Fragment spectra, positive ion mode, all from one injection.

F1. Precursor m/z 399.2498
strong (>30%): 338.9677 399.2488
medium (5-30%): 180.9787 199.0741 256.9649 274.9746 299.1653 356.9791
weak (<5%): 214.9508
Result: Best ion formula, uncertain: C18H40O7P+. Much of the strong signal is not assigned to this ion. RT 1.4 min.

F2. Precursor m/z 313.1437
strong (>30%): 91.0553 [C7H7+] 149.0245 [C8H5O3+ (loss of C11H16O)] 271.9456
medium (5-30%): 98.9752 121.0322 205.0885 296.2253 313.1413 [C19H21O4+ precursor]
weak (<5%): 289.9554
Result: Likely Benzyl butyl phthalate, CCCCOC(=O)c1ccccc1C(=O)OCc1ccccc1 or a close isomer (C19H20O4, [M+H]+). This scan alone may not settle the call. RT 2.1 min.
Chance of each structure for C19H20O4 [M+H]+: Benzyl butyl phthalate, CCCCOC(=O)c1ccccc1C(=O)OCc1ccccc1: 0.71 | other: 0.29

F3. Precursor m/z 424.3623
strong (>30%): 133.0856 239.1506 [C10H23O6+ (loss of C12H27N)] 407.3216 407.3365 [C22H47O6+ (loss of NH3)] 424.3627 [C22H50NO6+ precursor]
medium (5-30%): 89.0602 149.0225 301.9081 357.0076 357.0329
Result: [M+NH4]+ of C22H46O6; a weak lead is Laureth-5, CCCCCCCCCCCCOCCOCCOCCOCCOCCO or something close to it. RT 2.2 min.
Chance of each structure for C22H46O6 [M+NH4]+: Laureth-5, CCCCCCCCCCCCOCCOCCOCCOCCOCCO: 0.61 | other: 0.39

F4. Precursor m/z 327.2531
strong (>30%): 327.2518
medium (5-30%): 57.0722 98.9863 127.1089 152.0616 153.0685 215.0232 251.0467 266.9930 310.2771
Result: Best ion formula, uncertain: C19H35O4+. This spectrum alone may not be enough to confirm it. RT 2.3 min.

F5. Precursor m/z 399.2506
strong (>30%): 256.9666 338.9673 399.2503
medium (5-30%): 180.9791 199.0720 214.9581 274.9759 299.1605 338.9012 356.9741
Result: Best ion formula, uncertain: C18H40O7P+. Much of the strong signal is not assigned to this ion. RT 2.4 min.

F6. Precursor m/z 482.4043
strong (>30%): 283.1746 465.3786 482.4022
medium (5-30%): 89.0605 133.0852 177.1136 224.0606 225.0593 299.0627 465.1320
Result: Mass differences fit NH3 to 465.3786. Small ions: 89.0605 C4H9O2+. Commonly read as 89.0605 (polyethylene glycol unit), though other structures fit. RT 2.4 min.

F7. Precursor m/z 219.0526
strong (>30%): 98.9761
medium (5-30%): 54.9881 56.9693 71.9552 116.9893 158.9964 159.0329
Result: Likely metal adduct ion. RT 2.6 min.

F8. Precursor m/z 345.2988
strong (>30%): 327.2903 [C20H39O3+ (loss of H2O)]
medium (5-30%): 57.0727 71.0872 253.2522 [C17H33O+ (loss of C3H8O3)] 262.9819 271.2644 [C17H35O2+ (loss of C3H6O2)] 328.0819 345.3005 [C20H41O4+ precursor]
weak (<5%): 85.1027 95.0866 [C7H11+]
Result: C20H41O4+; most likely C20H40O4 as [M+H]+. No structure assigned. This scan alone may not settle the call. RT 3.1 min.

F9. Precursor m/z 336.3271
strong (>30%): 319.2996 [C22H39O+ (loss of NH3)] 336.3258 [C22H42NO+ precursor]
medium (5-30%): 81.0713 301.2882 [C22H37+ (loss of H2O + NH3)]
weak (<5%): 69.0716 83.0872 95.0861 [C7H11+] 109.1009 [C8H13+] 123.1174 [C9H15+] 257.9662
Result: Best ion formula, uncertain: C22H42NO+. RT 3.8 min.

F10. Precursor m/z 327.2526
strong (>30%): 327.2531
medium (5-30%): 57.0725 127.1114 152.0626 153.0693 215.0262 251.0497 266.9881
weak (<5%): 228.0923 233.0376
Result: Best ion formula, uncertain: C19H35O4+. This spectrum alone may not be enough to confirm it. RT 4.1 min.

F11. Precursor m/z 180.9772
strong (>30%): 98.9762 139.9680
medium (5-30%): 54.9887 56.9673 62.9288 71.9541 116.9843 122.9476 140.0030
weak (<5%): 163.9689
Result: Likely inorganic or metal-containing ion. RT 6.6 min.

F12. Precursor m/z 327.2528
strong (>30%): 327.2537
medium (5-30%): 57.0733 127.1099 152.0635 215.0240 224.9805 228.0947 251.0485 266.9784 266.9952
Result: Best ion formula, uncertain: C19H35O4+. This spectrum alone may not be enough to confirm it. RT 6.7 min.

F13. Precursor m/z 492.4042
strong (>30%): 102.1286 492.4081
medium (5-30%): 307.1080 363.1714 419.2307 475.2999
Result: Tentative formulas, best first: C30H54NO4+ (score 0.27, explains 36%). Small ions: 102.1286 C6H16N+. RT 7.0 min.

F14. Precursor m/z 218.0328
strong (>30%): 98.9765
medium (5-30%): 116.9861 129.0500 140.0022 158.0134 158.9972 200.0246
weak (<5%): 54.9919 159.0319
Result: Likely calcium adduct ion: CaC6H12NO5+. RT 7.6 min.

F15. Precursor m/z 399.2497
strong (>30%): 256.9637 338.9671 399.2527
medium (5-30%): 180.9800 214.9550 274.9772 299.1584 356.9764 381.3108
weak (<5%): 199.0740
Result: Best ion formula, uncertain: C18H40O7P+. Much of the strong signal is not assigned to this ion. RT 7.8 min.

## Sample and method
Study design: Human vitreous was collected during surgery from patients with different eye diseases and profiled for amino acids and lipids. The design compares diagnosis groups: epiretinal membrane, proliferative diabetic retinopathy and retinal detachment. No treatments were applied.
Sample: material: lipid standards; method: positive mode; run type: standard
Dataset: Metabolomics Workbench ST000699 - GNPS - Human vitreous amino acid & lipid analysis
